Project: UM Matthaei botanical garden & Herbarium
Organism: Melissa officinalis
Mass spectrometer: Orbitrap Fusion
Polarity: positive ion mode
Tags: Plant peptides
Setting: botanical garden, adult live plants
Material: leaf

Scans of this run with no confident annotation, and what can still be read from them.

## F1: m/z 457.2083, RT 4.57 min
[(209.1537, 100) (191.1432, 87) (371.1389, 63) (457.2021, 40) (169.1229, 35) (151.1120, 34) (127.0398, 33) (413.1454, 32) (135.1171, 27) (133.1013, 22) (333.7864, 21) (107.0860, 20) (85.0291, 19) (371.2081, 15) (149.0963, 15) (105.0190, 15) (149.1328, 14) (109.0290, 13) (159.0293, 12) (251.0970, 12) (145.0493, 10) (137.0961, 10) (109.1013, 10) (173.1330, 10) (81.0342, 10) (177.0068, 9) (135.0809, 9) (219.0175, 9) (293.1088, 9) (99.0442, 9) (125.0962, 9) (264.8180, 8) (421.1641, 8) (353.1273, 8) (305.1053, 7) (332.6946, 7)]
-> Tentative composition C22H33O10+. Another ion of the same compound would help confirm this.
Annotated peaks: 81.0342 C5H5O+; 85.0291 C4H5O2+; 99.0442 C5H7O2+; 105.0190 C3H5O4+; 107.0860 C8H11+; 109.0290 C6H5O2+; 109.1013 C8H13+; 125.0962 C8H13O+; 127.0398 C6H7O3+; 133.1013 C10H13+; 135.0809 C9H11O+; 135.1171 C10H15+; 137.0961 C9H13O+; 145.0493 C6H9O4+; 149.0963 C10H13O+; 149.1328 C11H17+; 151.1120 C10H15O+; 159.0293 C6H7O5+; 169.1229 C10H17O2+; 173.1330 C13H17+; 191.1432 C13H19O+; 209.1537 C13H21O2+; 371.2081 C19H31O7+ (loss of C3H2O3); 413.1454 C19H25O10+ (loss of C3H8); 457.2021 precursor

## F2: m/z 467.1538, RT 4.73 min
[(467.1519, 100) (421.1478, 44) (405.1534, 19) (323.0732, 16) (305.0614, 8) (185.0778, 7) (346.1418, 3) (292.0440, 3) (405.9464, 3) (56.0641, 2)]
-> Formula candidates: C16H28N4O10P+ 0.22. Mass differences fit CH2O2 to 421.1478.

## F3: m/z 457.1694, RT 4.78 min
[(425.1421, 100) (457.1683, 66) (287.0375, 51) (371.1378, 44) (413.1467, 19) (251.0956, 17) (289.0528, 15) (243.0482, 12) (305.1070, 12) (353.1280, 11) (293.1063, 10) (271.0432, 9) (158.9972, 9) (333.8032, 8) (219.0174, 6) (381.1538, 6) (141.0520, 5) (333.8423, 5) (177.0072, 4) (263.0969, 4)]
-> C19H30NaO11+; most likely C19H30O11 as [M+Na]+. No structure assigned. This scan alone may not settle the call.
Annotated peaks: 141.0520 C5H10NaO3+; 243.0482 C8H12NaO7+; 271.0432 C9H12NaO8+; 287.0375 C9H12NaO9+; 289.0528 C9H14NaO9+; 305.1070 C9H21O11+; 425.1421 C18H26NaO10+ (loss of CH4O); 457.1683 precursor

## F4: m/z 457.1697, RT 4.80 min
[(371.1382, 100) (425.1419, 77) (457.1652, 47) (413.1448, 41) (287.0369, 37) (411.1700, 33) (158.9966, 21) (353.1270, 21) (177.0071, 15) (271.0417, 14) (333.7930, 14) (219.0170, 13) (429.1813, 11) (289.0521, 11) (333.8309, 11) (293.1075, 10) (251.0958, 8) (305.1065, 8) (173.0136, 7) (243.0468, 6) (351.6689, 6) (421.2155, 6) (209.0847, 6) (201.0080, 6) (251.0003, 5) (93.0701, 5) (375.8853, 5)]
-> The ion is C19H30NaO11+. This scan alone may not settle the call.

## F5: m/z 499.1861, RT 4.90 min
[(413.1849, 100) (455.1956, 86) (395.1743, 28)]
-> Formula candidates: C29H27N2O6+ 0.36. Mass differences fit CO2 to 455.1956, C3H2O3 to 413.1849.

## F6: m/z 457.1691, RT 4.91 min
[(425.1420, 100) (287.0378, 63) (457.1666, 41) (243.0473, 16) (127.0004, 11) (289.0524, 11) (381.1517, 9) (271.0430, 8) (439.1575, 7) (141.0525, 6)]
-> C19H30NaO11+; most likely C19H30O11 as [M+Na]+. No structure assigned.
Annotated peaks: 127.0004 C3H4NaO4+; 141.0525 C5H10NaO3+; 243.0473 C8H12NaO7+; 271.0430 C9H12NaO8+; 287.0378 C9H12NaO9+; 289.0524 C9H14NaO9+; 381.1517 C17H26NaO8+ (loss of C2H4O3); 425.1420 C18H26NaO10+ (loss of CH4O); 439.1575 C19H28NaO10+ (loss of H2O); 457.1666 precursor

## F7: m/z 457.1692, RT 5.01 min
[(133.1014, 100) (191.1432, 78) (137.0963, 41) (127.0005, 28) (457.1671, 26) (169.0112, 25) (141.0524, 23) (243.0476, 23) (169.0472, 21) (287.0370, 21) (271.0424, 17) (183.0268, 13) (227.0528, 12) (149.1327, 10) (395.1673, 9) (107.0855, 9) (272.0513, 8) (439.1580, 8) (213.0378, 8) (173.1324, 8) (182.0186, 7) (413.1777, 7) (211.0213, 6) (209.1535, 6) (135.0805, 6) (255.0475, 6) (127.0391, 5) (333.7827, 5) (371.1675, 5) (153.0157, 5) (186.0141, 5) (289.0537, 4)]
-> C19H30NaO11+; most likely C19H30O11 as [M+Na]+. No structure assigned. This scan alone may not settle the call.
Annotated peaks: 107.0855 C8H11+; 127.0005 C3H4NaO4+; 127.0391 C6H7O3+; 133.1014 C10H13+; 135.0805 C9H11O+; 137.0963 C9H13O+; 141.0524 C5H10NaO3+; 149.1327 C11H17+; 153.0157 C5H6NaO4+; 169.0112 C5H6NaO5+; 169.0472 C6H10NaO4+; 173.1324 C13H17+; 183.0268 C6H8NaO5+; 191.1432 C13H19O+; 209.1535 C13H21O2+; 211.0213 C7H8NaO6+; 213.0378 C7H10NaO6+; 227.0528 C8H12NaO6+; 243.0476 C8H12NaO7+; 255.0475 C9H12NaO7+; 271.0424 C9H12NaO8+; 287.0370 C9H12NaO9+; 289.0537 C9H14NaO9+; 371.1675 C16H28NaO8+ (loss of C3H2O3); 395.1673 C18H28NaO8+ (loss of CH2O3); 413.1777 C18H30NaO9+ (loss of CO2); 439.1580 C19H28NaO10+ (loss of H2O); 457.1671 precursor

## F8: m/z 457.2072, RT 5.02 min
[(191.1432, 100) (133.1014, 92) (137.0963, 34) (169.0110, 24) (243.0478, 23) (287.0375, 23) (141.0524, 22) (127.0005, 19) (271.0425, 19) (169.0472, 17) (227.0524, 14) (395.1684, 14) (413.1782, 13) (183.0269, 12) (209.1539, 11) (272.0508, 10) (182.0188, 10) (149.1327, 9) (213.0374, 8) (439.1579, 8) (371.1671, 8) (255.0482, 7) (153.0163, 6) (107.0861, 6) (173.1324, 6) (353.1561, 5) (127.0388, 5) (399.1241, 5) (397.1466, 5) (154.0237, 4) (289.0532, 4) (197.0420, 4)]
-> The ion is C22H33O10+. This scan alone may not settle the call.
Annotated peaks: 107.0861 C8H11+; 127.0388 C6H7O3+; 133.1014 C10H13+; 137.0963 C9H13O+; 149.1327 C11H17+; 173.1324 C13H17+; 191.1432 C13H19O+; 209.1539 C13H21O2+; 395.1684 C20H27O8+ (loss of C2H6O2)

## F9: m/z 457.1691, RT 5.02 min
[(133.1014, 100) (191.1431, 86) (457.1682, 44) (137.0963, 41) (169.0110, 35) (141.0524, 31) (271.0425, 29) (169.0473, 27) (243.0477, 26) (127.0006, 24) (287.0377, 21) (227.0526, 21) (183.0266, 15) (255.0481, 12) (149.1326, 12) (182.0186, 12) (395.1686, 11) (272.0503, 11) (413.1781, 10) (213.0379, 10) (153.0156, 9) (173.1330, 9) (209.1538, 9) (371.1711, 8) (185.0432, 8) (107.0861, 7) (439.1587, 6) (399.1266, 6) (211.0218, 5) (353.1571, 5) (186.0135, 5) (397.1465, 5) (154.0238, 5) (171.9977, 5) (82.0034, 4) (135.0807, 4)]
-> C19H30NaO11+; most likely C19H30O11 as [M+Na]+. No structure assigned. This scan alone may not settle the call.
Annotated peaks: 107.0861 C8H11+; 127.0006 C3H4NaO4+; 133.1014 C10H13+; 135.0807 C9H11O+; 137.0963 C9H13O+; 141.0524 C5H10NaO3+; 149.1326 C11H17+; 153.0156 C5H6NaO4+; 169.0110 C5H6NaO5+; 169.0473 C6H10NaO4+; 173.1330 C13H17+; 183.0266 C6H8NaO5+; 185.0432 C6H10NaO5+; 191.1431 C13H19O+; 209.1538 C13H21O2+; 211.0218 C7H8NaO6+; 213.0379 C7H10NaO6+; 227.0526 C8H12NaO6+; 243.0477 C8H12NaO7+; 255.0481 C9H12NaO7+; 271.0425 C9H12NaO8+; 287.0377 C9H12NaO9+; 353.1571 C16H26NaO7+; 371.1711 C18H27O8+ (loss of CH3NaO3); 395.1686 C18H28NaO8+ (loss of CH2O3); 397.1465 C17H26NaO9+ (loss of C2H4O2); 399.1266 C16H24NaO10+ (loss of C3H6O); 413.1781 C18H30NaO9+ (loss of CO2); 439.1587 C19H28NaO10+ (loss of H2O); 457.1682 precursor

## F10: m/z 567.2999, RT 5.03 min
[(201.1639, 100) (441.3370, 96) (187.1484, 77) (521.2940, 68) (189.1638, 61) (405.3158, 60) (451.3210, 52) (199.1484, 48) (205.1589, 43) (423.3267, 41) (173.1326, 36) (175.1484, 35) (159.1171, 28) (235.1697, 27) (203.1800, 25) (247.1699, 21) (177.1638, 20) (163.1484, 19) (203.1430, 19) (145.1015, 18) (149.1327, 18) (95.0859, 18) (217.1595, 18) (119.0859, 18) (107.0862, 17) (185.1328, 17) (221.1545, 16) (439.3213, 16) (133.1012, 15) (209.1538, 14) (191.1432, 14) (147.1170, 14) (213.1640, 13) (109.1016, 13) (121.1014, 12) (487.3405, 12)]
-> C30H47O8S+; most likely C30H46O8S as [M+H]+. No structure assigned.
Annotated peaks: 95.0859 C7H11+; 107.0862 C8H11+; 109.1016 C8H13+; 119.0859 C9H11+; 121.1014 C9H13+; 133.1012 C10H13+; 145.1015 C11H13+; 147.1170 C11H15+; 149.1327 C11H17+; 159.1171 C12H15+; 163.1484 C12H19+; 173.1326 C13H17+; 175.1484 C13H19+; 177.1638 C13H21+; 185.1328 C14H17+; 187.1484 C14H19+; 189.1638 C14H21+; 191.1432 C13H19O+; 199.1484 C15H19+; 201.1639 C15H21+; 203.1430 C14H19O+; 203.1800 C15H23+; 205.1589 C14H21O+; 209.1538 C13H21O2+; 213.1640 C16H21+; 217.1595 C15H21O+; 221.1545 C14H21O2+; 235.1697 C15H23O2+; 247.1699 C16H23O2+; 405.3158 C29H41O+; 423.3267 C29H43O2+; 439.3213 C29H43O3+; 441.3370 C29H45O3+; 487.3405 C30H47O5+ (loss of SO3); 521.2940 C29H45O6S+ (loss of CH2O2)

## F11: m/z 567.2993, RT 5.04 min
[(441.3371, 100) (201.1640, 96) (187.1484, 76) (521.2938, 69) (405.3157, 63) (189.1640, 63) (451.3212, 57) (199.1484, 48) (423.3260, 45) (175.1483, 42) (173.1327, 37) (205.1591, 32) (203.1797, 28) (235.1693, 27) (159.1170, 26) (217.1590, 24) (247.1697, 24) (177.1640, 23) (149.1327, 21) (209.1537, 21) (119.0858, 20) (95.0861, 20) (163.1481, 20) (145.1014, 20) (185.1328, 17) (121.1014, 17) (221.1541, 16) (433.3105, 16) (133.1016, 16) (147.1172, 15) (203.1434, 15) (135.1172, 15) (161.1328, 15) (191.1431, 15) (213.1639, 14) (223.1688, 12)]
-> C30H47O8S+; most likely C30H46O8S as [M+H]+. No structure assigned.
Annotated peaks: 95.0861 C7H11+; 119.0858 C9H11+; 121.1014 C9H13+; 133.1016 C10H13+; 135.1172 C10H15+; 145.1014 C11H13+; 147.1172 C11H15+; 149.1327 C11H17+; 159.1170 C12H15+; 161.1328 C12H17+; 163.1481 C12H19+; 173.1327 C13H17+; 175.1483 C13H19+; 177.1640 C13H21+; 185.1328 C14H17+; 187.1484 C14H19+; 189.1640 C14H21+; 191.1431 C13H19O+; 199.1484 C15H19+; 201.1640 C15H21+; 203.1434 C14H19O+; 203.1797 C15H23+; 205.1591 C14H21O+; 209.1537 C13H21O2+; 213.1639 C16H21+; 217.1590 C15H21O+; 221.1541 C14H21O2+; 223.1688 C14H23O2+; 235.1693 C15H23O2+; 247.1697 C16H23O2+; 405.3157 C29H41O+; 423.3260 C29H43O2+; 441.3371 C29H45O3+; 521.2938 C29H45O6S+ (loss of CH2O2)

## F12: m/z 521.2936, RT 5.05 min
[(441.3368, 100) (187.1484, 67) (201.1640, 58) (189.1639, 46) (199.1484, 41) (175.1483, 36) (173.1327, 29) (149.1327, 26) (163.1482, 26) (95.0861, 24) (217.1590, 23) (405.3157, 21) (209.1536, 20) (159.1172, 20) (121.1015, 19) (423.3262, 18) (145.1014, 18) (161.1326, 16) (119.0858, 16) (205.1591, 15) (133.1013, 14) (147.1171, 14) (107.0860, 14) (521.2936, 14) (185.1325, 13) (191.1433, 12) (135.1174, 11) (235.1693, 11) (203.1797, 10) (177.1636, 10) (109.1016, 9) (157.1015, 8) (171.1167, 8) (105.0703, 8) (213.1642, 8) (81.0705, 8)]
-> Formula candidates: C29H45O6S+ 0.79. If right, neutral C29H44O6S, [M+H]+. Assuming C29H45O6S+: fragments: 441.3368 C29H45O3+, 423.3262 C29H43O2+, 235.1693 C15H23O2+, 217.1590 C15H21O+, 213.1642 C16H21+, 209.1536 C13H21O2+, 205.1591 C14H21O+, 203.1797 C15H23+, 201.1640 C15H21+, 199.1484 C15H19+, 191.1433 C13H19O+, 189.1639 C14H21+, 187.1484 C14H19+, 185.1325 C14H17+, 177.1636 C13H21+, 175.1483 C13H19+, 173.1327 C13H17+, 171.1167 C13H15+, 163.1482 C12H19+, 161.1326 C12H17+, 159.1172 C12H15+, 157.1015 C12H13+, 149.1327 C11H17+, 147.1171 C11H15+, 145.1014 C11H13+, 135.1174 C10H15+, 133.1013 C10H13+, 121.1015 C9H13+, 119.0858 C9H11+, 109.1016 C8H13+, 107.0860 C8H11+, 105.0703 C8H9+, 95.0861 C7H11+, 81.0705 C6H9+. Mass differences fit SO3 to 441.3368.

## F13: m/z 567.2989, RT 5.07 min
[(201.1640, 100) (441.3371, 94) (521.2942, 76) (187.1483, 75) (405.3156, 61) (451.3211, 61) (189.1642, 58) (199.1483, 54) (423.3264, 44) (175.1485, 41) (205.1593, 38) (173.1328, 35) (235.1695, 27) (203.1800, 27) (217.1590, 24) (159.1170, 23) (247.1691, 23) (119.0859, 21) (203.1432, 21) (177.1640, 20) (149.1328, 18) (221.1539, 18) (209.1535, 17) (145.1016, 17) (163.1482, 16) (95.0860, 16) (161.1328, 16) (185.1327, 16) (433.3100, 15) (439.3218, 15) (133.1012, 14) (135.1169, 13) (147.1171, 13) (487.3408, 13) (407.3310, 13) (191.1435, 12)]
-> C30H47O8S+; most likely C30H46O8S as [M+H]+. No structure assigned.
Annotated peaks: 95.0860 C7H11+; 119.0859 C9H11+; 133.1012 C10H13+; 135.1169 C10H15+; 145.1016 C11H13+; 147.1171 C11H15+; 149.1328 C11H17+; 159.1170 C12H15+; 161.1328 C12H17+; 163.1482 C12H19+; 173.1328 C13H17+; 175.1485 C13H19+; 177.1640 C13H21+; 185.1327 C14H17+; 187.1483 C14H19+; 189.1642 C14H21+; 191.1435 C13H19O+; 199.1483 C15H19+; 201.1640 C15H21+; 203.1432 C14H19O+; 203.1800 C15H23+; 205.1593 C14H21O+; 209.1535 C13H21O2+; 217.1590 C15H21O+; 221.1539 C14H21O2+; 235.1695 C15H23O2+; 247.1691 C16H23O2+; 405.3156 C29H41O+; 407.3310 C29H43O+; 423.3264 C29H43O2+; 439.3218 C29H43O3+; 441.3371 C29H45O3+; 487.3408 C30H47O5+ (loss of SO3); 521.2942 C29H45O6S+ (loss of CH2O2)

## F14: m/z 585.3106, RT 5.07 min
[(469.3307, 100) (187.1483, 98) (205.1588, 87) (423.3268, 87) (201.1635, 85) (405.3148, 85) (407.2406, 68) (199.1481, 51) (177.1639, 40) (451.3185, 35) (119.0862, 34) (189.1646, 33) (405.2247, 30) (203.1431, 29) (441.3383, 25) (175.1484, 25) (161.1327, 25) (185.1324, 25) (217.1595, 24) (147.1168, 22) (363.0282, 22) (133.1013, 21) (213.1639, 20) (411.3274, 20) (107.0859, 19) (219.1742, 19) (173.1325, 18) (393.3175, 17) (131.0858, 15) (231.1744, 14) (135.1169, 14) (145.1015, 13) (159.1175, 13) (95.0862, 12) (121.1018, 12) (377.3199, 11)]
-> C30H49O9S+; most likely C30H48O9S as [M+H]+. No structure assigned.
Annotated peaks: 95.0862 C7H11+; 107.0859 C8H11+; 119.0862 C9H11+; 121.1018 C9H13+; 131.0858 C10H11+; 133.1013 C10H13+; 135.1169 C10H15+; 145.1015 C11H13+; 147.1168 C11H15+; 159.1175 C12H15+; 161.1327 C12H17+; 173.1325 C13H17+; 175.1484 C13H19+; 177.1639 C13H21+; 185.1324 C14H17+; 187.1483 C14H19+; 189.1646 C14H21+; 199.1481 C15H19+; 201.1635 C15H21+; 203.1431 C14H19O+; 205.1588 C14H21O+; 213.1639 C16H21+; 217.1595 C15H21O+; 219.1742 C15H23O+; 231.1744 C16H23O+; 377.3199 C28H41+; 405.2247 C27H33OS+; 405.3148 C29H41O+; 407.2406 C27H35OS+; 423.3268 C29H43O2+

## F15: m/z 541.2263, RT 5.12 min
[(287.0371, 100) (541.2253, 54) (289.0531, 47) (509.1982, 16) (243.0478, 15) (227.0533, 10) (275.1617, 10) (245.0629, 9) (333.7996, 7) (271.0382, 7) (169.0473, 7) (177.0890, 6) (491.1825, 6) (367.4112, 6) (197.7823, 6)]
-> Tentative composition C24H38NaO12+.
Annotated peaks: 169.0473 C6H10NaO4+; 177.0890 C9H14NaO2+; 227.0533 C8H12NaO6+; 243.0478 C8H12NaO7+; 245.0629 C8H14NaO7+; 275.1617 C15H24NaO3+; 287.0371 C9H12NaO9+; 289.0531 C9H14NaO9+; 509.1982 C23H34NaO11+ (loss of CH4O); 541.2253 precursor
